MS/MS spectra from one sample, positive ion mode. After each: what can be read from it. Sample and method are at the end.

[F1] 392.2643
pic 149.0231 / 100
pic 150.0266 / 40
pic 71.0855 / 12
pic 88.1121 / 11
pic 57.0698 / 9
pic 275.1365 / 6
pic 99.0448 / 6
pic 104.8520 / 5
Tentative composition C19H38NO7+. This ion alone may not settle the call. The spectrum may be mixed. Elutes at 9.0 min. CE 30.
Annotated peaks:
  57.0698 = C4H9+
  71.0855 = C5H11+
  88.1121 = C5H14N+
  99.0448 = C5H7O2+
  149.0231 = C8H5O3+

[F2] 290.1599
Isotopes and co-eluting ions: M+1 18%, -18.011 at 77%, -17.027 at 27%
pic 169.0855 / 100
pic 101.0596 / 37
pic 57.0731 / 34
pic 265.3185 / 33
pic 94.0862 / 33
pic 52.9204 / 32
Ion formula C13H24NO6+; adduct and structure open. A better scan would help confirm this. Elutes at 8.9 min. CE 30.
Possible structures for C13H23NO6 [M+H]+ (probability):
  diethyl 2-[(2S)-4-methyl-1-nitropentan-2-yl]propanedioate, CCOC(=O)C(C(=O)OCC)C(CC(C)C)C[N+](=O)[O-], p=15%
  none of these, p=85%
Annotated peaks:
  101.0596 = C5H9O2+ (C8H15NO4 lost)
  169.0855 = C9H13O3+ (C4H11NO3 lost)

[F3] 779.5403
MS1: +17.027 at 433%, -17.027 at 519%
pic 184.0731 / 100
Tentative composition C44H77NO8P+. Elutes at 8.9 min. CE 30.

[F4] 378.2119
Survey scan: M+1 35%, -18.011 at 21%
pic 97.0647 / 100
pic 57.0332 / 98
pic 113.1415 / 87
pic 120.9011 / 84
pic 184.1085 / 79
Tentative composition C17H32NO8+. A better scan would help confirm this. Elutes at 8.9 min. CE 30.
Annotated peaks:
  57.0332 = C3H5O+
  97.0647 = C6H9O+

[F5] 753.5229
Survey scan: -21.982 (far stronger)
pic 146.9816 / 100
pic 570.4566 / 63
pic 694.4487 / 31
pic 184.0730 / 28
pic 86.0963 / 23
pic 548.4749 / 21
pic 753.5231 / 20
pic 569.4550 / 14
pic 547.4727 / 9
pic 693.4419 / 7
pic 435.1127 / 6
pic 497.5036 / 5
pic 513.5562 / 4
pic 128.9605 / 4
Likely the lipid PC 32:2 (C40H76NO8P, [M+Na]+). What was isolated is the M+1 isotope of that ion. Elutes at 9.0 min. CE 30.

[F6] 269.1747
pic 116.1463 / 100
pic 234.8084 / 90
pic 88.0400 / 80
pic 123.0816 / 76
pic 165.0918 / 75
Tentative composition C15H25O4+. This ion alone may not settle the call. Much of the strong signal is not assigned to this ion. The spectrum may be mixed. Elutes at 8.9 min. CE 30.

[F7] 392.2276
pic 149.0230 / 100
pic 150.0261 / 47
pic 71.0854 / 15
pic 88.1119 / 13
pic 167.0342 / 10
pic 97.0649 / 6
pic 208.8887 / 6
Tentatively CCC=CCC1C(CC(=O)O)CCC1OC1OC(CO)C(O)C(O)C1O or a related isomer (C18H30O8, [M+NH4]+). This spectrum alone may not be enough to confirm it. The spectrum may be mixed. Elutes at 8.9 min. CE 30.
Possible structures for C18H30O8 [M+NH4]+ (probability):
  CCC=CCC1C(CC(=O)O)CCC1OC1OC(CO)C(O)C(O)C1O, p=27%
  CCC=CCC1CCC(OC2OC(CO)C(O)C(O)C2O)C1CC(=O)O, p=4%
  none of these, p=69%
Annotated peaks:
  71.0854 = C5H11+
  97.0649 = C6H9O+
  149.0230 = C8H5O3+
  167.0342 = C8H7O4+

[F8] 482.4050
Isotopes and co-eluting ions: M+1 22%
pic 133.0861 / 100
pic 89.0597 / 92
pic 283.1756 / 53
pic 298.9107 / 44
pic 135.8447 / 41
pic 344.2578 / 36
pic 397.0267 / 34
Likely formula C25H52O7 ([M+NH4]+, ion C25H56NO7+). Elutes at 8.9 min. CE 30.

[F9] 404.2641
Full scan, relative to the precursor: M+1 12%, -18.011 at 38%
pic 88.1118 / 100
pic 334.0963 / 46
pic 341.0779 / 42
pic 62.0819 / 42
Tentative composition C20H38NO7+. A better scan would help confirm this. Much of the strong signal is not assigned to this ion. Elutes at 8.9 min. CE 30.

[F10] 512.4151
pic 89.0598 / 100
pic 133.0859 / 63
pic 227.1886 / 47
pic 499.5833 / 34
Likely formula C26H54O8 ([M+NH4]+, ion C26H58NO8+). Elutes at 8.9 min. CE 30.
Possible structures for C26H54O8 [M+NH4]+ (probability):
  Dodecylheptaglycol, CCCCCCCCCCCCOCCOCCOCCOCCOCCOCCOCCO, p=26%
  CCCCCCOCCOCCOCCOCCOCCOCCOCCOCCCCCC, p=13%
  CCCCCCCOCCOCCOCCOCCOCCOCCOCCOCCCCC, p=10%
  none of these, p=51%
Annotated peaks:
  89.0598 = C4H9O2+
  133.0859 = C6H13O3+

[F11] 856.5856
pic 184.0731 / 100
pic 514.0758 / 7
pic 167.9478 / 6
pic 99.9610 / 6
Likely formula C50H82NO8P ([M+H]+, ion C50H83NO8P+). Elutes at 8.9 min. CE 30.
Annotated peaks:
  184.0731 = C5H15NO4P+

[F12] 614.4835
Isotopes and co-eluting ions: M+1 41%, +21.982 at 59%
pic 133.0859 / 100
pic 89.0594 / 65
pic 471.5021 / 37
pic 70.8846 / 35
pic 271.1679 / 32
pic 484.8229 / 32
Tentative composition C31H68NO10+. Elutes at 8.9 min. CE 30.
Possible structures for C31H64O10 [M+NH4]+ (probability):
  CCCCCCCCCCCCCOCCOCCOCCOCCOCCOCCOCCOCCOCCO, p=22%
  none of these, p=78%
Annotated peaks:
  89.0594 = C4H9O2+
  133.0859 = C6H13O3+
  271.1679 = C18H23O2+

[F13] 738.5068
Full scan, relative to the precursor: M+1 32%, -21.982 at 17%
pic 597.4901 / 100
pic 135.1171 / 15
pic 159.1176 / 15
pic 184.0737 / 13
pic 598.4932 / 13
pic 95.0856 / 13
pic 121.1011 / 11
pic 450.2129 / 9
Ion formula C41H73NO8P+; adduct and structure open. Elutes at 8.9 min. CE 30.

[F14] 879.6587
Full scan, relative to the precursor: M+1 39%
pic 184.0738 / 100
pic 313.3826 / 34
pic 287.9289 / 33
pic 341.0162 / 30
Likely formula C50H88NO8P ([M+NH4]+, ion C50H92N2O8P+). Elutes at 8.9 min. CE 30.
Annotated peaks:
  184.0738 = C5H15NO4P+

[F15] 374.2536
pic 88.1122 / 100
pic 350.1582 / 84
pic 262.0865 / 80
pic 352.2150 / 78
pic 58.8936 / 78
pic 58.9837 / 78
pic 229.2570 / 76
Tentative composition C19H36NO6+. A better scan would help confirm this. Much of the strong signal is not assigned to this ion. The spectrum may be mixed. Elutes at 8.9 min. CE 30.

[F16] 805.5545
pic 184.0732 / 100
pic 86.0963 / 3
Likely the lipid PC 38:7 (C46H78NO8P, [M+H]+). What was isolated is the M+1 isotope of that ion. Elutes at 8.9 min. CE 30.

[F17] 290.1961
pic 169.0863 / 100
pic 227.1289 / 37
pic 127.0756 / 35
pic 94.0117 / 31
Tentative composition C14H28NO5+. A better scan would help confirm this. Much of the strong signal is not assigned to this ion. The spectrum may be mixed. Elutes at 9.0 min. CE 30.

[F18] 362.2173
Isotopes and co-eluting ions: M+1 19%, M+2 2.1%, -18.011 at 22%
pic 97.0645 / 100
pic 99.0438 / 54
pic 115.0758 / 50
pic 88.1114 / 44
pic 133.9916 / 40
Tentative composition C17H32NO7+. Elutes at 9.0 min. CE 30.
Annotated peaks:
  97.0645 = C6H9O+
  99.0438 = C5H7O2+
  115.0758 = C6H11O2+

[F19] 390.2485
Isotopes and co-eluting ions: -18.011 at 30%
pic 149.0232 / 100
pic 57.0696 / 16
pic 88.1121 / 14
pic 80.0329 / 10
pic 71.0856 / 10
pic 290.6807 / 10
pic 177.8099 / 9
Small ions: 88.1121 C5H14N+, 71.0856 C5H11+, 57.0696 C4H9+. No confident formula. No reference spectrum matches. Elutes at 8.9 min. CE 30.

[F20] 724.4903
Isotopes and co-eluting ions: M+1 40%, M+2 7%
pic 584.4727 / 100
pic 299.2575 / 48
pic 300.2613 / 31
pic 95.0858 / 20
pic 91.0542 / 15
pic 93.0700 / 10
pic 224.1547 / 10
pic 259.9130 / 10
Ion formula C40H71NO8P+; adduct and structure open. Elutes at 8.9 min. CE 30.

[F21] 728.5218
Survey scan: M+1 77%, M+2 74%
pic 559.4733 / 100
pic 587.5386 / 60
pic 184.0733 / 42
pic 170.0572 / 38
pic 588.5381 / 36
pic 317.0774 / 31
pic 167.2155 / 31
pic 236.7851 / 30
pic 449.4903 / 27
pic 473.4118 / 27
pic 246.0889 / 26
Tentative composition C40H75NO8P+. Elutes at 8.9 min. CE 30.
Possible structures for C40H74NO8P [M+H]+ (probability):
  PE-NMe2(15:0/18:3(9Z,12Z,15Z)), CCC=CCC=CCC=CCCCCCCCC(=O)OC(COC(=O)CCCCCCCCCCCCCC)COP(=O)(O)OCCN(C)C, p=9%
  PE-NMe2(18:3(9Z,12Z,15Z)/15:0), CCC=CCC=CCC=CCCCCCCCC(=O)OCC(COP(=O)(O)OCCN(C)C)OC(=O)CCCCCCCCCCCCCC, p=5%
  PE-NMe2(15:0/18:3(6Z,9Z,12Z)), CCCCCC=CCC=CCC=CCCCCC(=O)OC(COC(=O)CCCCCCCCCCCCCC)COP(=O)(O)OCCN(C)C, p=5%
  PE-NMe2(18:3(6Z,9Z,12Z)/15:0), CCCCCC=CCC=CCC=CCCCCC(=O)OCC(COP(=O)(O)OCCN(C)C)OC(=O)CCCCCCCCCCCCCC, p=5%
  none of these, p=76%
Annotated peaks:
  170.0572 = C4H13NO4P+
  184.0733 = C5H15NO4P+
  246.0889 = C10H17NO4P+
  317.0774 = C13H18O7P+
  473.4118 = C28H58O3P+
  559.4733 = C39H61NO+•
  587.5386 = C39H71O3+ (CH4NO5P lost)

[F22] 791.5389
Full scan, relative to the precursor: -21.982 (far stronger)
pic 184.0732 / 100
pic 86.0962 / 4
Tentative composition C43H78NNaO8P+. What was isolated is the M+1 isotope of that ion. Elutes at 9.0 min. CE 30.

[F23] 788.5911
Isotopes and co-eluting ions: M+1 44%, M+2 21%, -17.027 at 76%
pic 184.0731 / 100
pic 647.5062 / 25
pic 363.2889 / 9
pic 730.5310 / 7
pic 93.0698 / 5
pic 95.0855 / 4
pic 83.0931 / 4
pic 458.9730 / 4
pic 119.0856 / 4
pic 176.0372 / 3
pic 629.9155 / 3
Tentative composition C42H83N3O8P+. This ion alone may not settle the call. Elutes at 8.9 min. CE 30.
Annotated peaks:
  93.0698 = C7H9+
  95.0855 = C7H11+
  184.0731 = C5H15NO4P+
  363.2889 = C23H39O3+

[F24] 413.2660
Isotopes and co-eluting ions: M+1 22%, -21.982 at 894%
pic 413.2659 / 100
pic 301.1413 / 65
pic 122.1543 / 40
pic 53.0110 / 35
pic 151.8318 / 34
Tentative composition C24H38NaO4+. A better scan would help confirm this. Elutes at 9.0 min. CE 30.

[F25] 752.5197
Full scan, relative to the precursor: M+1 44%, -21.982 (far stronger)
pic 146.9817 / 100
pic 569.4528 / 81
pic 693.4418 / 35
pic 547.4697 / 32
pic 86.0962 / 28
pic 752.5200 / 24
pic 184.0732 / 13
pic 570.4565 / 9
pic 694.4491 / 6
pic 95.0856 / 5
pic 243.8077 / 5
Likely formula C40H76NO8P ([M+Na]+, ion C40H76NNaO8P+). Elutes at 8.9 min. CE 30.
Annotated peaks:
  86.0962 = C5H12N+
  95.0856 = C7H11+
  146.9817 = C2H5NaO4P+
  752.5200 = precursor

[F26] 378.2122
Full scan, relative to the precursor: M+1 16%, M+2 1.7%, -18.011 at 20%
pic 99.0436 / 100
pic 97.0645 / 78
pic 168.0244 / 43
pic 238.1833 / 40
Likely formula C17H28O8 ([M+NH4]+, ion C17H32NO8+). A better scan would help confirm this. Elutes at 9.0 min. CE 30.
Possible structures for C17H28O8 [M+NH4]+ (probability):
  C(OCC(COCC1CO1)(COCC1CO1)COCC1CO1)C1CO1, p=34%
  CCC(=O)OCC(COC(=O)CC)(COC(=O)CC)COC(=O)CC, p=5%
  none of these, p=61%
Annotated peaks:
  97.0645 = C6H9O+
  99.0436 = C5H7O2+

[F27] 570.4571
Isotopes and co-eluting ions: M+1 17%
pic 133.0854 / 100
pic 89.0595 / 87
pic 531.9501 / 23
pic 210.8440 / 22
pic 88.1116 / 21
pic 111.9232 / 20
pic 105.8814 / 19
Ion formula C29H64NO9+; adduct and structure open. A better scan would help confirm this. Elutes at 9.0 min. CE 30.
Annotated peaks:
  89.0595 = C4H9O2+
  133.0854 = C6H13O3+

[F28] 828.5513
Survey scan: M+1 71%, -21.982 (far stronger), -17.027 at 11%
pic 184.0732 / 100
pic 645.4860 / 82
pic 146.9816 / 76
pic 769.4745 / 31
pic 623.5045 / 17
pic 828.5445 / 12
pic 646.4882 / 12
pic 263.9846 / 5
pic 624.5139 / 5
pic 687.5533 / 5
Tentative composition C46H80NNaO8P+. Likely class: Glycerophospholipids. Elutes at 8.9 min. CE 30.
Annotated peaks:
  146.9816 = C2H5NaO4P+
  623.5045 = C44H65NO+•
  624.5139 = C44H66NO+
  769.4745 = C43H71NaO8P+ (C3H9N lost)
  828.5445 = precursor

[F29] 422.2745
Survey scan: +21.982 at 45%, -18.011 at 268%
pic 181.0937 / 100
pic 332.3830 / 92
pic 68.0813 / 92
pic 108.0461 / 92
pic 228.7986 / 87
Tentative composition C20H40NO8+. This ion alone may not settle the call. Much of the strong signal is not assigned to this ion. Elutes at 9.0 min. CE 30.

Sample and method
Organism or sample type: Caenorhabditis elegans
Acquired on: Thermo Orbitrap ID-X Tribrid
Study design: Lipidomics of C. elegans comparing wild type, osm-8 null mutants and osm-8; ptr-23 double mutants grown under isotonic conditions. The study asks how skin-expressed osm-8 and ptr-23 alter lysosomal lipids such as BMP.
Sample: genotype: osm-8(dr170) ptr-23(dr180) double mutant; method: positive mode lipidomics, C18; time: day 1 adult; medium: NGM plates with OP50, 51 mM NaCl; material: whole worms (day 1 adults)
Study: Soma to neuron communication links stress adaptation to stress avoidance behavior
